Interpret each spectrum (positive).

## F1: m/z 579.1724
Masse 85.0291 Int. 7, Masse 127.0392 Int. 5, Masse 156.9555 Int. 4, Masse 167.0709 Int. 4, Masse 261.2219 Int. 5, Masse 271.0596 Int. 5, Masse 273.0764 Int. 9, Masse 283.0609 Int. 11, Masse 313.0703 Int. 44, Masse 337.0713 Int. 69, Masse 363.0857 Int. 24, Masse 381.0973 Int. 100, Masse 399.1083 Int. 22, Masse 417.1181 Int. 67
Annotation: Mass differences fit C6H10O5 to 417.1181, C6H12O6 to 399.1083. Fragment formulas: 381.0973 C21H17O7+, 337.0713 C19H13O6+. [M+H]+ of C27H30O14; a weak lead is CC1OC(c2c(OC3OC(CO)C(O)C(O)C3O)cc3oc(-c4ccc(O)cc4)cc(=O)c3c2O)C(O)C(O)C1O or something close to it. Likely class: Flavonoids. Retention 4.9 min.

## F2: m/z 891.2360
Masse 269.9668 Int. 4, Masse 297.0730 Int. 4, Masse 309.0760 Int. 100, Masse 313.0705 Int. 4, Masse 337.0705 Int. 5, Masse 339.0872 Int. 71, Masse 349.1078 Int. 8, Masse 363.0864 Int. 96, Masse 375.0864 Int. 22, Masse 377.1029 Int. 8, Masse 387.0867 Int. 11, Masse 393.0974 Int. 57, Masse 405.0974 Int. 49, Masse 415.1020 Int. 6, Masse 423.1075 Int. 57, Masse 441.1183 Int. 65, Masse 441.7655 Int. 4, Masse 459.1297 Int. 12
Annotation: Peaks explained: 363.0864 C21H15O6+, 309.0760 C18H13O5+. Ion formula probably C44H43O20+. Retention 5.0 min.

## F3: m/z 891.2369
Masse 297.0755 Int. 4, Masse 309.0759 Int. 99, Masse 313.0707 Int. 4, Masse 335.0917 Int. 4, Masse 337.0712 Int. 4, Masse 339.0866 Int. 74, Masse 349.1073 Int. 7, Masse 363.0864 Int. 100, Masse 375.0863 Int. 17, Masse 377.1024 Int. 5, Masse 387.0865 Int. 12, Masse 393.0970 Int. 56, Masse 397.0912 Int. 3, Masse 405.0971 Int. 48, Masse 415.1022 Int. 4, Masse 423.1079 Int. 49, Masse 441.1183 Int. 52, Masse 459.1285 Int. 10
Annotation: Fragment formulas: 363.0864 C21H15O6+, 309.0759 C18H13O5+. Ion formula probably C44H43O20+. Retention 5.0 min.

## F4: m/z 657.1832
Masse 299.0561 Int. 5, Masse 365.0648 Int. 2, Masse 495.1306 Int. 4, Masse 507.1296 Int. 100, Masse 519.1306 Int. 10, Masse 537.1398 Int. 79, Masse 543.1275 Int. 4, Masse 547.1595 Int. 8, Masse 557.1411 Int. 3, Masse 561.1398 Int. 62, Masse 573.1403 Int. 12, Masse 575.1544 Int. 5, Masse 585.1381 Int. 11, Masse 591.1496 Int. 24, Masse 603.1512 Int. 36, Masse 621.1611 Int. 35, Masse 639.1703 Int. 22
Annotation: Mass differences fit 2 H2O to 621.1611, 3 H2O to 603.1512. Assigned ions: 621.1611 C32H29O13+, 603.1512 C32H27O12+, 591.1496 C31H27O12+, 561.1398 C30H25O11+, 537.1398 C28H25O11+, 507.1296 C27H23O10+. Ion formula probably C32H33O15+. Retention 5.1 min.

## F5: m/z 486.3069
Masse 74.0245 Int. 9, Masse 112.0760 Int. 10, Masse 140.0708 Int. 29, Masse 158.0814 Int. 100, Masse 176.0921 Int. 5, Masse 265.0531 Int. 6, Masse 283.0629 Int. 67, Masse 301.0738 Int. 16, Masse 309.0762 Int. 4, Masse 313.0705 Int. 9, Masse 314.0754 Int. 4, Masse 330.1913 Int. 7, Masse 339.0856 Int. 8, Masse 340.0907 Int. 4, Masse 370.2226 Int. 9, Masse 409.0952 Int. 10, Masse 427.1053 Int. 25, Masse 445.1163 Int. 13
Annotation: Ion formula probably C25H44NO8+. This scan alone may not settle the call. Retention 5.0 min.

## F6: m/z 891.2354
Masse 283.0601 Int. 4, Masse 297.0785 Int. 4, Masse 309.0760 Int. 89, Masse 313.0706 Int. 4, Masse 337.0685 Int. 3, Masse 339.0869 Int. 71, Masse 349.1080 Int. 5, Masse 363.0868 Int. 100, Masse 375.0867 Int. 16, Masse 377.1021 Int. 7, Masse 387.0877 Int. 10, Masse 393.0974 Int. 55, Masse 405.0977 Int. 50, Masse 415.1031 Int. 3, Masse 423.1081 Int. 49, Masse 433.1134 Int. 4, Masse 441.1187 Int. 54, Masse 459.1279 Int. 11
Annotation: Fragments: 363.0868 C21H15O6+, 309.0760 C18H13O5+. Ion formula probably C44H43O20+. Retention 5.0 min.

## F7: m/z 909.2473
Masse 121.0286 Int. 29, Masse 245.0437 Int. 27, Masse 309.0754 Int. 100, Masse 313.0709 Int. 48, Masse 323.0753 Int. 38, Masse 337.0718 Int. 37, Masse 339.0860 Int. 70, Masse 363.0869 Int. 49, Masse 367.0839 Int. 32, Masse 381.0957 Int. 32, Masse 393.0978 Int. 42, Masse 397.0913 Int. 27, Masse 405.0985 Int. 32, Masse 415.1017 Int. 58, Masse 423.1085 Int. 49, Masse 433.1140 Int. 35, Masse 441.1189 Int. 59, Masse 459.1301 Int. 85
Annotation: Ion formula probably C42H46NaO21+. Another ion of the same compound would help confirm this. Retention 5.0 min.

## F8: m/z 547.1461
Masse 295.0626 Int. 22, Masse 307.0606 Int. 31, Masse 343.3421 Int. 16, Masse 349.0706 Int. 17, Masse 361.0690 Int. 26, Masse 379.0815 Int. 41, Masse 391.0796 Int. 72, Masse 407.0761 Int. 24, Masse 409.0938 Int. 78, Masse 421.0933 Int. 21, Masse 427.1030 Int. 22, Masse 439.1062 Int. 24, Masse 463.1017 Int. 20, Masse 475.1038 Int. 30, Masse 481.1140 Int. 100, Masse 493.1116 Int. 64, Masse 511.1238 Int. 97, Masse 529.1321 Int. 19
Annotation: Mass differences fit 2 H2O to 511.1238. Main product ions: 511.1238 C26H23O11+, 481.1140 C25H21O10+, 409.0938 C22H17O8+. Ion C26H27O13+, likely [M+H]+ of C26H26O13; structure open. Likely class: Flavonoids. Retention 5.1 min.
Structure candidates for C26H28O14 [M+H-H2O]+, most likely first: 0.09 Schaftoside, O=c1cc(-c2ccc(O)cc2)oc2c(C3OCC(O)C(O)C3O)c(O)c(C3OC(CO)C(O)C(O)C3O)c(O)c12; 0.04 Isoschaftoside, O=c1cc(-c2ccc(O)cc2)oc2c(C3OC(CO)C(O)C(O)C3O)c(O)c(C3OCC(O)C(O)C3O)c(O)c12; 0.87 something else

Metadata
Species: Passiflora incarnata
MS platform: Orbitrap Fusion
Run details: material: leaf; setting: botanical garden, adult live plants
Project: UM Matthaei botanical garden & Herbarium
